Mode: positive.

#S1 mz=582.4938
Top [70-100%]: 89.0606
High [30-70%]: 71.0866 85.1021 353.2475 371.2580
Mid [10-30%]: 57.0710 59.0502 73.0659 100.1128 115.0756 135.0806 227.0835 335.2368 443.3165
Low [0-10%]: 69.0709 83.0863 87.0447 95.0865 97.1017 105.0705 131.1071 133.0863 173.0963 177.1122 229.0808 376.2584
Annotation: Tentatively CCCCCCCCCCCCCCCCCOCCOCCOCCOCCOCCOCCOCCO or a related isomer (C31H64O8, [M+NH4]+). Class: Organooxygen compounds. Observed at 13.6 min.
Annotated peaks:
m/z 57.0710 C4H9+
m/z 59.0502 C3H7O+
m/z 69.0709 C5H9+
m/z 71.0866 C5H11+
m/z 73.0659 C4H9O+
m/z 83.0863 C6H11+
m/z 85.1021 C6H13+
m/z 87.0447 C4H7O2+
m/z 95.0865 C7H11+
m/z 97.1017 C7H13+
m/z 105.0705 C8H9+
m/z 115.0756 C6H11O2+
m/z 131.1071 C7H15O2+
m/z 135.0806 C9H11O+
m/z 173.0963 C12H13O+

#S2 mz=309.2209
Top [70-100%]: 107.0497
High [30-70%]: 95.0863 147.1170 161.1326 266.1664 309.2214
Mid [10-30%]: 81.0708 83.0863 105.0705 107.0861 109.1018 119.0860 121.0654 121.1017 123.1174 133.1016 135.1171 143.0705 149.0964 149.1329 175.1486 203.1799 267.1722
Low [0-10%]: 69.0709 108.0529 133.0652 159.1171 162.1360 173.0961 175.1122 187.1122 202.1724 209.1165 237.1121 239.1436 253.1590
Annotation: Best ion formula, uncertain: C22H29O+. This ion alone may not settle the call. Observed at 13.6 min.
Annotated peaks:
m/z 69.0709 C5H9+
m/z 81.0708 C6H9+
m/z 83.0863 C6H11+
m/z 95.0863 C7H11+
m/z 105.0705 C8H9+
m/z 107.0497 C7H7O+
m/z 107.0861 C8H11+
m/z 109.1018 C8H13+
m/z 119.0860 C9H11+
m/z 121.0654 C8H9O+
m/z 121.1017 C9H13+
m/z 123.1174 C9H15+
m/z 133.0652 C9H9O+
m/z 133.1016 C10H13+
m/z 135.1171 C10H15+
m/z 147.1170 C11H15+
m/z 149.0964 C10H13O+
m/z 149.1329 C11H17+
m/z 159.1171 C12H15+
m/z 161.1326 C12H17+
m/z 173.0961 C12H13O+
m/z 175.1122 C12H15O+
m/z 175.1486 C13H19+
m/z 187.1122 C13H15O+
m/z 203.1799 C15H23+
m/z 239.1436 C17H19O+
m/z 253.1590 C18H21O+
m/z 266.1664 C19H22O+•
m/z 309.2214 C22H29O+ (precursor)

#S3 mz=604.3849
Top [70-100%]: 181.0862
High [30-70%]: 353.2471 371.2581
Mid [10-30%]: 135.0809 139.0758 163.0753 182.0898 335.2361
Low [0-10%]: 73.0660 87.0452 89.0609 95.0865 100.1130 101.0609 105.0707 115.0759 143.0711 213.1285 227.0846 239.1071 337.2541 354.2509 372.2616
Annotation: C34H54NO8+; most likely C34H50O8 as [M+NH4]+. No structure assigned. Observed at 13.6 min.
Annotated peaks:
m/z 73.0660 C4H9O+
m/z 87.0452 C4H7O2+
m/z 95.0865 C7H11+
m/z 101.0609 C5H9O2+
m/z 105.0707 C8H9+
m/z 115.0759 C6H11O2+
m/z 135.0809 C9H11O+
m/z 139.0758 C8H11O2+
m/z 163.0753 C10H11O2+
m/z 181.0862 C10H13O3+
m/z 213.1285 C15H17O+
m/z 239.1071 C16H15O2+
m/z 337.2541 C24H33O+
m/z 353.2471 C24H33O2+
m/z 371.2581 C24H35O3+

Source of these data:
Source: Fusarium fujikuroi
Instrument: Q Exactive
Treatment: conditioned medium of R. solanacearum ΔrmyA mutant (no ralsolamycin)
Material: culture extract
Medium: high-nitrogen ICI medium (60 mM NH4NO3)
Study: Fusarium
Keywords: Co-Culture 10% ICI 100% ICI
